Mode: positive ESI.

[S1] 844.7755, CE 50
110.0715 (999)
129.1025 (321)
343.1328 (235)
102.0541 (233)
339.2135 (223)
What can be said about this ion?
No annotation. The spectrum may be mixed. RT 932 s.

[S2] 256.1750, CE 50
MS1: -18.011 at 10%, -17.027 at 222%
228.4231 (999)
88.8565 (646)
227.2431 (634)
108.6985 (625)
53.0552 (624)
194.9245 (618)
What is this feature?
Tentative composition C10H26NO6+. Another ion of the same compound would help confirm this. Much of the strong signal is not assigned to this ion. RT 932 s.

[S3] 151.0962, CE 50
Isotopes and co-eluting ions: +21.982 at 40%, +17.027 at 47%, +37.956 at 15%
45.0334 (999) <C2H5O+>
84.9834 (202)
42.0339 (193)
122.8660 (192)
94.0072 (190)
Identity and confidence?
C6H15O4+; most likely C6H14O4 as [M+H]+. No structure assigned. RT 932 s.
Chance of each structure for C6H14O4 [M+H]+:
0.35 Triethylene glycol, OCCOCCOCCO
0.03 2,4-dimethoxybutane-1,3-diol, COCC(O)C(CO)OC
0.62 not listed

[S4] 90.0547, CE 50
44.0495 (999) <C2H6N+ (CH2O2 lost)>
72.0809 (386)
66.9524 (80)
Best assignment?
C3H8NO2+; most likely C3H7NO2 as [M+H]+. No structure assigned. RT 932 s.
Chance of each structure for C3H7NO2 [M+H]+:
0.14 Sarcosine, CNCC(=O)O
0.86 not listed

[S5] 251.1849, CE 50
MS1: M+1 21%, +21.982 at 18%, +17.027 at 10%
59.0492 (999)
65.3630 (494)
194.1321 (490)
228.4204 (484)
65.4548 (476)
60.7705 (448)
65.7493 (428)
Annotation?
Tentative composition C12H27O5+. This scan alone may not settle the call. Much of the strong signal is not assigned to this ion. RT 933 s.

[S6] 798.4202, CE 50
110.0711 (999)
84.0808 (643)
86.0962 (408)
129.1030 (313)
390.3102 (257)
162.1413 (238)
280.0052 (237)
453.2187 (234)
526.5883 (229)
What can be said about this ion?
Not annotated. The spectrum may be mixed. RT 934 s.

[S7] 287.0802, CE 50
177.0666 (999) <C7H14O3P+>
97.0050 (482) <CH6O3P+>
58.0889 (472)
139.0717 (469)
Annotation?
[M+H]+ of C9H20O6P2; best candidate, uncertain: CCC1(COP(C)(=O)OC)COP(C)(=O)OC1. RT 934 s.
Chance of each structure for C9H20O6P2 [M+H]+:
0.56 CCC1(COP(C)(=O)OC)COP(C)(=O)OC1
0.44 not listed

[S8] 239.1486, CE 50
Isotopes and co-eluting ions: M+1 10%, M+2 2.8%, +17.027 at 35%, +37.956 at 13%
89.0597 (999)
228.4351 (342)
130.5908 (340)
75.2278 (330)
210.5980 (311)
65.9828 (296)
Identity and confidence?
Ion formula C10H23O6+; adduct and structure open. This scan alone may not settle the call. Much of the strong signal is not assigned to this ion. RT 933 s.

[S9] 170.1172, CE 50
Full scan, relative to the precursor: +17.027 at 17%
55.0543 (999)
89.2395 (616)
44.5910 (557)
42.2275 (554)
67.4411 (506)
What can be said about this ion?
Ion formula C9H16NO2+; adduct and structure open. This scan alone may not settle the call. Much of the strong signal is not assigned to this ion. RT 931 s.

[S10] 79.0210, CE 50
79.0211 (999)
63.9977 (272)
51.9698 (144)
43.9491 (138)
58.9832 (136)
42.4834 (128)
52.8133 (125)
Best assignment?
Tentative composition C2H7OS+. RT 933 s.

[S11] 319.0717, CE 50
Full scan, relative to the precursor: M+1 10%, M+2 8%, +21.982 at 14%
221.0954 (999) <C8H17N2O3S+ (H3PO4 lost)>
112.0994 (465)
319.0724 (188) <C8H20N2O7PS+ (precursor)>
Best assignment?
C8H20N2O7PS+; most likely C8H19N2O7PS as [M+H]+. No structure assigned. This scan alone may not settle the call. RT 934 s.
Chance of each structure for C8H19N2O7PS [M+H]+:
0.19 O=P(O)(O)OCCN1CCN(CCS(=O)(=O)O)CC1 (in silico)
0.81 not listed

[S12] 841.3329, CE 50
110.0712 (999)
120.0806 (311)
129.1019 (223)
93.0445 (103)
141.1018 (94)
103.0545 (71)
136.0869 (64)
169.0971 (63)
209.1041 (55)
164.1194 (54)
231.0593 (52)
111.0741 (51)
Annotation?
Unknown. The spectrum may be mixed. RT 934 s.

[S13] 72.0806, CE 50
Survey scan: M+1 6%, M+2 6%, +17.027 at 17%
72.0806 (999) <C4H10N+ (precursor)>
55.0542 (203) <C4H7+ (NH3 lost)>
44.0494 (106) <C2H6N+ (C2H4 lost)>
66.1575 (86)
44.7429 (79)
Best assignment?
C4H10N+; most likely C4H9N as [M+H]+. No structure assigned. RT 934 s.
Chance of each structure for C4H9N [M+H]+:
0.18 Pyrrolidine, C1CCNC1
0.03 butan-1-imine, CCCC=N
0.79 not listed

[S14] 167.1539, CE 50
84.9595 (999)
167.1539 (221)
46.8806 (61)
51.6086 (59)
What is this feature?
Likely inorganic or metal-containing ion. This scan alone may not settle the call. The spectrum may be mixed. RT 932 s.

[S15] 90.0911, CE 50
44.0494 (999) <C2H6N+ (C2H6O lost)>
90.0911 (454) <C4H12NO+ (precursor)>
72.0809 (380) <C4H10N+ (H2O lost)>
55.5598 (83)
45.6028 (83)
51.1536 (73)
41.7413 (69)
86.4578 (66)
What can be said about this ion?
C4H12NO+; most likely C4H11NO as [M+H]+. No structure assigned. Likely class: Organonitrogen compounds. The spectrum may be mixed. RT 933 s.
Chance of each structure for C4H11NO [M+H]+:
0.40 Dimethylethanolamine, CN(C)CCO
0.12 2-(ethylamino)ethanol, CCNCCO
0.04 3-(methylamino)propan-1-ol, CNCCCO
0.44 not listed

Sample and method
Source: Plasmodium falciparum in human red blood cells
Mass spectrometer: Thermo Orbitrap Exploris 240
Run details: health: infected; material: red blood cells; dose: 41 µM; time: 8 h; strain: PfD7-GFP; chromatography: HILIC; Atlantis Premier BEH Z-HILIC (100 x 2.1mm, 1.7um)
Study: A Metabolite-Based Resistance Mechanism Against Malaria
